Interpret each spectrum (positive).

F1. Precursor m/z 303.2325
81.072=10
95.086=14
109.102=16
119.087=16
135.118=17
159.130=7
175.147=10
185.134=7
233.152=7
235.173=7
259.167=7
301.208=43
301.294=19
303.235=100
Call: Low-mass fragments fit 135.118 C10H15+, 95.086 C7H11+. Observed at 9.7 min.

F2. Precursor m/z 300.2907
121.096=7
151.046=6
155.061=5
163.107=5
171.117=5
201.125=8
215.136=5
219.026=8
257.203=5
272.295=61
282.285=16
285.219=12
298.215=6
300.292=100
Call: The ion is C18H38NO2+. Observed at 9.7 min.

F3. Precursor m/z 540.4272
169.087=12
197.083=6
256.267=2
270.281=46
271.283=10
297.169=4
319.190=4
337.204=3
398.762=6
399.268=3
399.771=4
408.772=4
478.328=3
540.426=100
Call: Ion formula probably C31H58NO6+. Observed at 9.7 min.
Peak assignments: 169.087 C9H13O3+; 270.281 C17H36NO+; 540.426 precursor

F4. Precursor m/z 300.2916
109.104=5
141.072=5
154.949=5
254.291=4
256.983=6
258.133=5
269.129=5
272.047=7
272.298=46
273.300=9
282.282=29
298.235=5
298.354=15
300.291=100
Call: The ion is C18H38NO2+. A better scan would help confirm this. Observed at 9.7 min.

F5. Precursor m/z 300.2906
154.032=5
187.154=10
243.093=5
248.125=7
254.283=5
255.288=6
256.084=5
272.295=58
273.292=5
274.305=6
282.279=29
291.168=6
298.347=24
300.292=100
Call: The ion is C18H38NO2+. Observed at 9.8 min.

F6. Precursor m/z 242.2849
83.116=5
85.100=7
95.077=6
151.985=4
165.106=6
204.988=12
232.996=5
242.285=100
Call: Ion formula probably C16H36N+. Observed at 9.8 min.

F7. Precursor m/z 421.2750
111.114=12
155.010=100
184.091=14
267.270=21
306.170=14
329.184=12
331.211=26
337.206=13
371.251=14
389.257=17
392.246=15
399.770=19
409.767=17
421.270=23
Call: Unknown. Observed at 10.0 min.

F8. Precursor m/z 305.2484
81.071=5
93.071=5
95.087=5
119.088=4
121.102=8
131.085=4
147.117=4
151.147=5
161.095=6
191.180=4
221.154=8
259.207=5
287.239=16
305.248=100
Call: Likely formula C20H32O2 ([M+H]+, ion C20H33O2+). Observed at 10.1 min.
Peak assignments: 81.071 C6H9+; 93.071 C7H9+; 95.087 C7H11+; 121.102 C9H13+; 191.180 C14H23+; 221.154 C14H21O2+; 259.207 C18H27O+; 287.239 C20H31O+; 305.248 precursor

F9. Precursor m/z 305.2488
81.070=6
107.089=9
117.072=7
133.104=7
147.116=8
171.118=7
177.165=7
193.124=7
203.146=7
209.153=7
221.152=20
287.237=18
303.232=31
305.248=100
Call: The ion is C20H33O2+. Observed at 10.2 min.

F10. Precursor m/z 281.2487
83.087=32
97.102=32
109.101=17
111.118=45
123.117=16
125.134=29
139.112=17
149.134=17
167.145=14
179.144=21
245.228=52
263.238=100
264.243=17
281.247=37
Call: Likely formula C18H32O2 ([M+H]+, ion C18H33O2+). Observed at 10.2 min.
Peak assignments: 83.087 C6H11+; 97.102 C7H13+; 109.101 C8H13+; 111.118 C8H15+; 123.117 C9H15+; 139.112 C9H15O+; 149.134 C11H17+; 179.144 C12H19O+; 245.228 C18H29+; 263.238 C18H31O+; 281.247 precursor

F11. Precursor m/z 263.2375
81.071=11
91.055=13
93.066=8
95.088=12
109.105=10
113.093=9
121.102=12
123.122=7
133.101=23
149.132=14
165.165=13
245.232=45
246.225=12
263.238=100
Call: The ion is C18H31O+. Observed at 10.2 min.

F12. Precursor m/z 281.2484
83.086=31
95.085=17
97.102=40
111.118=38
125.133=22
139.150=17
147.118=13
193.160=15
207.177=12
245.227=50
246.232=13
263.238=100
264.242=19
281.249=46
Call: The ion is C18H33O2+. A better scan would help confirm this. Observed at 10.2 min.
Peak assignments: 83.086 C6H11+; 95.085 C7H11+; 97.102 C7H13+; 111.118 C8H15+; 125.133 C9H17+; 139.150 C10H19+; 147.118 C11H15+; 193.160 C13H21O+; 245.227 C18H29+; 263.238 C18H31O+; 281.249 precursor

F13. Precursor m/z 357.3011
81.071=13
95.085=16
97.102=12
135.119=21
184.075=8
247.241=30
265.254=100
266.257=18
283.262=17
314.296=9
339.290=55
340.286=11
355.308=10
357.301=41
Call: The ion is C21H41O4+. A better scan would help confirm this. Observed at 10.3 min.
Peak assignments: 81.071 C6H9+; 97.102 C7H13+; 265.254 C18H33O+; 339.290 C21H39O3+; 357.301 precursor

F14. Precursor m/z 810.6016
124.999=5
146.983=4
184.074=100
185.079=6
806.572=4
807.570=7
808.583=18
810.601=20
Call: Likely the lipid PC 38:4 (C46H84NO8P, [M+H]+). A better scan would help confirm this. Observed at 10.3 min.
Peak assignments: 184.074 C5H15NO4P+; 810.601 precursor

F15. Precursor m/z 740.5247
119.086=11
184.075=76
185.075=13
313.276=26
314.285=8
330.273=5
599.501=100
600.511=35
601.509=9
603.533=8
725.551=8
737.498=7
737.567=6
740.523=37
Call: The ion is C41H75NO8P+. A better scan would help confirm this. Observed at 10.4 min.
Peak assignments: 119.086 C9H11+; 313.276 C19H37O3+; 314.285 C22H36N+; 740.523 precursor

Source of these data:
Organism or sample type: Mus musculus
Mass spectrometer: maXis
Treatment: poly I:C, no Streptococcus
Material: colon
Project: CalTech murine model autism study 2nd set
